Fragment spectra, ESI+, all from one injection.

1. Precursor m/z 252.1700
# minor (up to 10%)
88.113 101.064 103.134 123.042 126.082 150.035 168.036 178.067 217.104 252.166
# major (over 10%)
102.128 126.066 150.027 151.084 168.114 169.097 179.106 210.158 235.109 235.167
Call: Fragments with one fitting formula: 102.128 C6H16N+, 88.113 C5H14N+. tR 285 s.

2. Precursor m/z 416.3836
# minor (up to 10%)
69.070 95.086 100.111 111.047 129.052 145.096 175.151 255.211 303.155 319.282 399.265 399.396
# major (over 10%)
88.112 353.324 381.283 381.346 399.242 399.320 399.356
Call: Ranked ion formulas (unconfirmed): C23H50N3O3+, score 0.88. If right, neutral C23H49N3O3, [M+H]+. Neutral losses: NH3 to 399.356, H2O + NH3 to 381.346. Fragments with one fitting formula: 95.086 C7H11+, 88.112 C5H14N+, 69.070 C5H9+. tR 297 s.

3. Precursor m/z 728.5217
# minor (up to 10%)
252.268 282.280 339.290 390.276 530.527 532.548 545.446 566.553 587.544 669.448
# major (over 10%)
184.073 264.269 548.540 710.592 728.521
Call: Tentative composition C40H75NO8P+. The call may need more than this one scan. tR 324 s.

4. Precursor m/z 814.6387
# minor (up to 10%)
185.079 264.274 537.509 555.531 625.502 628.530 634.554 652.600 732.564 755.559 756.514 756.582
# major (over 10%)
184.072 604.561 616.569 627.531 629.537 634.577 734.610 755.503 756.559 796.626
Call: Neutral losses: H2O to 796.626, C6H12O6 to 634.577. tR 327 s.

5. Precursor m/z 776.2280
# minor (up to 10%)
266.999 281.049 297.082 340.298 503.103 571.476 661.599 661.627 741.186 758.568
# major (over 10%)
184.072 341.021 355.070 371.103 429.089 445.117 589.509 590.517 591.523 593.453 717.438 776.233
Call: Reads as siloxane background ion. This scan alone may not settle the call. tR 330 s.

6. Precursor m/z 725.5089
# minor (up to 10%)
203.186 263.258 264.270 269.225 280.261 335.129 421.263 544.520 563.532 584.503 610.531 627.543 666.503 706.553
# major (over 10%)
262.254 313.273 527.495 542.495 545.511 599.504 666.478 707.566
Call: Peaks explained: 599.504 C39H67O4+, 313.273 C19H37O3+, 269.225 C20H29+. C41H74O8P+; most likely C41H73O8P as [M+H]+. No structure assigned. tR 342 s.
Ranked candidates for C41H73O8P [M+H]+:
  CCCCCC=CCC=CCC=CCC=CCCCC(=O)OC(COC(=O)CCCCCCCCCCCCCCC)COP(=O)(O)OCC (45%)
  CCCCCC=CCC=CCCCCCCCC(=O)OCC(COP(=O)(O)OCC)OC(=O)CCCCCCCC=CCC=CCCCCC (9%)
  CCCCC=CCCCCCCCC(=O)OCC(COP(=O)(O)OCC)OC(=O)CCCCCCCCC=CCC=CCC=CCCCCC (3%)
  CCCCC=CCC=CCCCCCCCC(=O)OCC(COP(=O)(O)OCC)OC(=O)CCCCCCCC=CCC=CCCCCCC (3%)
  something else (40%)

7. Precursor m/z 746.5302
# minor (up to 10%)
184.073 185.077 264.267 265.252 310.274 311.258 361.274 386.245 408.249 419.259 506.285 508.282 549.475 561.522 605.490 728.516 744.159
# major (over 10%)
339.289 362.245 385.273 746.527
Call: Tentatively the lipid PS O-34:2 (C40H76NO9P, [M+H]+). tR 360 s.

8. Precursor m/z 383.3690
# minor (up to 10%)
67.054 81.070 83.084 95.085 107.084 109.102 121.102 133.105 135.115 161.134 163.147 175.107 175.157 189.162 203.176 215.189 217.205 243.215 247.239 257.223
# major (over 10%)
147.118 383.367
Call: Fragments with one fitting formula: 95.085 C7H11+, 81.070 C6H9+, 67.054 C5H7+. tR 380 s.

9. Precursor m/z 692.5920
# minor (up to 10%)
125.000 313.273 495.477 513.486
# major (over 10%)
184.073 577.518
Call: Ranked ion formulas (unconfirmed): C39H83NO6P+, score 0.41. tR 391 s.

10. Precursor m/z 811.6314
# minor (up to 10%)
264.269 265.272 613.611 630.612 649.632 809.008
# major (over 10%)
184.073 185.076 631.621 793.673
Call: Tentative composition C46H88N2O7P+. tR 398 s.

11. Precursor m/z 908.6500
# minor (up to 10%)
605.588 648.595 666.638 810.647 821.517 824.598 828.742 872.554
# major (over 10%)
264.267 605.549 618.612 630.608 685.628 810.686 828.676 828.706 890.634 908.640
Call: Probably SHexCer 42:1;O3, C48H93NO12S, as [M+H]+. tR 425 s.

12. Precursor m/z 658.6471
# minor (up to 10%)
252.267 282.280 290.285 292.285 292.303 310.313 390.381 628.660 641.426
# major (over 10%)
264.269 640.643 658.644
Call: Tentative composition C42H85NNaO2+. This ion alone may not settle the call. tR 499 s.

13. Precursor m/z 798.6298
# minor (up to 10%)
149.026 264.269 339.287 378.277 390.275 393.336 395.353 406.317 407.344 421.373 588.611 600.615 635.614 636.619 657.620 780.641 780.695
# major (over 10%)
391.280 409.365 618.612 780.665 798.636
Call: Tentatively the lipid PC O-36:0 (C44H90NO7P, [M+Na]+). This ion alone may not settle the call. tR 512 s.

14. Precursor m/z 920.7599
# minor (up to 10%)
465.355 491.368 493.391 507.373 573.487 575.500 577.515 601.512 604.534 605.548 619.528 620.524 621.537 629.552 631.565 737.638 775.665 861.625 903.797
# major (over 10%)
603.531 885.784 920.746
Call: Tentative composition C59H100NO6+. tR 577 s.

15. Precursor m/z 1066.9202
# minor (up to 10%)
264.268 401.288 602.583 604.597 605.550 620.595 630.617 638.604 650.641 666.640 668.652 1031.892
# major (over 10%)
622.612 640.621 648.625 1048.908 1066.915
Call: Fragment formulas: 1048.908 C64H122NO9+, 666.640 C42H84NO4+, 648.625 C42H82NO3+, 640.621 C40H82NO4+, 630.617 C42H80NO2+, 622.612 C40H80NO3+. [M+H]+ of C64H123NO10; a weak lead is CCCCCCCCCCCC=CC(O)C(COC1OC(CO)C(O)C(O)C1OC(=O)CCCCCCCCCCCCCCC)NC(=O)C(O)CCCCCCCCCCCCCCCCCCCCCCCC or something close to it. tR 593 s.

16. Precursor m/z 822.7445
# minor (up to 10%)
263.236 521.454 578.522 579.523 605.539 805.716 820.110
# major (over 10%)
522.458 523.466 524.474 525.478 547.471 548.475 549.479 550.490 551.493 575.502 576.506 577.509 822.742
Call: Tentative composition C51H98NO6+. The selected precursor is its M+2 isotope peak. tR 607 s.

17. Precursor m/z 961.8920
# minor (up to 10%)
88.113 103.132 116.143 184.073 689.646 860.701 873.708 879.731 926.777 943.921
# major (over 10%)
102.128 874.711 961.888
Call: Tentative composition C60H117N2O6+. This ion alone may not settle the call. tR 626 s.

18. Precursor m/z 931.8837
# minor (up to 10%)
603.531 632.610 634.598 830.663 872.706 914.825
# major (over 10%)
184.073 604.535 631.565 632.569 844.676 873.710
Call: Tentative composition C59H115N2O5+. This ion alone may not settle the call. tR 674 s.

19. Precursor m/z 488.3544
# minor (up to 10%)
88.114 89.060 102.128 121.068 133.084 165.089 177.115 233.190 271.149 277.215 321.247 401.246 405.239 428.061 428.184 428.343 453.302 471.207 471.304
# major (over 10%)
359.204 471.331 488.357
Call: Ranked ion formulas (unconfirmed): C30H50NO2S+, score 0.08. Neutral losses: NH3 to 471.331. Fragments with one fitting formula: 102.128 C6H16N+. tR 718 s.

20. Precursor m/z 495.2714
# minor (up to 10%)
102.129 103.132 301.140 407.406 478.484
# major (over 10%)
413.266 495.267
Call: Ranked ion formulas (unconfirmed): C23H44O9P+, score 0.14. tR 816 s.

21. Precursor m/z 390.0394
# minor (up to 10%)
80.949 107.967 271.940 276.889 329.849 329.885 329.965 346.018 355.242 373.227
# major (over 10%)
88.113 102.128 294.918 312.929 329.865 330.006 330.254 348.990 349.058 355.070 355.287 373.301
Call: Reads as inorganic or metal-containing ion. This scan alone may not settle the call. tR 859 s.

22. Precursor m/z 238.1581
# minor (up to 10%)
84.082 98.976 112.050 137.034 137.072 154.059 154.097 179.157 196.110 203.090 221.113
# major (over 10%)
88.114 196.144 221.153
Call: No confident match or formula. tR 878 s.

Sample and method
Organism: Mus musculus
Enos background: +/+
Material: sciatic nerve
Genotype: db/m
Health: control
Dataset: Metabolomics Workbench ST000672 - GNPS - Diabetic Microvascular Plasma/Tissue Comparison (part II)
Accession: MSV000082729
